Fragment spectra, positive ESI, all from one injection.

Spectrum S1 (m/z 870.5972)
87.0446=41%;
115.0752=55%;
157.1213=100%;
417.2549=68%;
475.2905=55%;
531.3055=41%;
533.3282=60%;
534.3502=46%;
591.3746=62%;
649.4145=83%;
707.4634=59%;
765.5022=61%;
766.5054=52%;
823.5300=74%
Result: Fragments with one fitting formula: 115.0752 C6H11O2+, 87.0446 C4H7O2+. Retention time: 9.8 min.

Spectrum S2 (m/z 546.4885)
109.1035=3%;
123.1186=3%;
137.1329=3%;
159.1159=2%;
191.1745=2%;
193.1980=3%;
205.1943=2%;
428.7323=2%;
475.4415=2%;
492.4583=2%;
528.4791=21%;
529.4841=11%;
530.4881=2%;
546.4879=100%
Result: Ion formula probably C35H64NO3+. Estimated probability 0.79. Retention time: 8.5 min.
Annotated peaks: 137.1329 C10H17+ | 159.1159 C12H15+ | 205.1943 C15H25+ | 492.4583 C35H58N+ loss of 3 H2O | 528.4791 C35H62NO2+ loss of H2O | 529.4841 C35H63NO2+• | 546.4879 precursor

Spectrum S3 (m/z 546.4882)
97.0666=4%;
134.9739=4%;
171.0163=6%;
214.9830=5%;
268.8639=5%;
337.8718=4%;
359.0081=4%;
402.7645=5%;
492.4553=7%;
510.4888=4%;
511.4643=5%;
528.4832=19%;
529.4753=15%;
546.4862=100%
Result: Ion formula probably C35H64NO3+. Retention time: 9.0 min.

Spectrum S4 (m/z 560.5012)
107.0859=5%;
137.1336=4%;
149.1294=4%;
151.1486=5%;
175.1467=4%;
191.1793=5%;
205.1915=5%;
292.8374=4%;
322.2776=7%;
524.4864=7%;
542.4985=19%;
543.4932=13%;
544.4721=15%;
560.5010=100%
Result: Fragments with one fitting formula: 151.1486 C11H19+, 107.0859 C8H11+. Retention time: 8.2 min.

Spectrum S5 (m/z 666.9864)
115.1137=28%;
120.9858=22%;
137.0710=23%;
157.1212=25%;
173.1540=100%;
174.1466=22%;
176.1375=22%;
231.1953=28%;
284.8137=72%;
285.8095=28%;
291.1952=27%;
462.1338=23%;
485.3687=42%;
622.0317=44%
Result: Fragments with one fitting formula: 173.1540 C10H21O2+, 137.0710 C7H9N2O+. Retention time: 9.6 min.

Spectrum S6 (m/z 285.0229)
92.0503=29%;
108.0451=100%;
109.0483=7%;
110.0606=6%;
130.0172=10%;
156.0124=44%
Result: Candidate ion formulas, none certain: C12H8ClF2N2O2+ (score 0.60, explains 80%). Top candidate: [M+H]+ of C12H7ClF2N2O2. Retention time: 2.9 min.

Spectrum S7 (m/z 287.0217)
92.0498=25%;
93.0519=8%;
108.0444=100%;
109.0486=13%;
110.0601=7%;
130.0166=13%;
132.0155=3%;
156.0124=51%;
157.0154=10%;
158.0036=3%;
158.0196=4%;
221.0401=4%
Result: No annotation. Retention time: 2.9 min.

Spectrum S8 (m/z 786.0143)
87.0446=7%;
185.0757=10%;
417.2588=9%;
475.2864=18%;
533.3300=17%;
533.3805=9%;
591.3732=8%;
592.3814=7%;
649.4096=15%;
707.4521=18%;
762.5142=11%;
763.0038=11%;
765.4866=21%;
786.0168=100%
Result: Fragments with one fitting formula: 87.0446 C4H7O2+. Retention time: 9.5 min.

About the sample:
Mass spectrometer: impact
Study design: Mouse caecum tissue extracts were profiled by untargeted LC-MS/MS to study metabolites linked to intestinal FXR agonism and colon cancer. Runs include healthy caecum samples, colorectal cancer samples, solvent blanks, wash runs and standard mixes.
Run type: standard
Material: standard mix (sulfamethazine, sulfadimethoxine)
Method: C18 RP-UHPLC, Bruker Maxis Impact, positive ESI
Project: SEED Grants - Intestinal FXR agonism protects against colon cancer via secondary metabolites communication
Tags: SEED Grants, Mouse, GNPS, Metabolomics
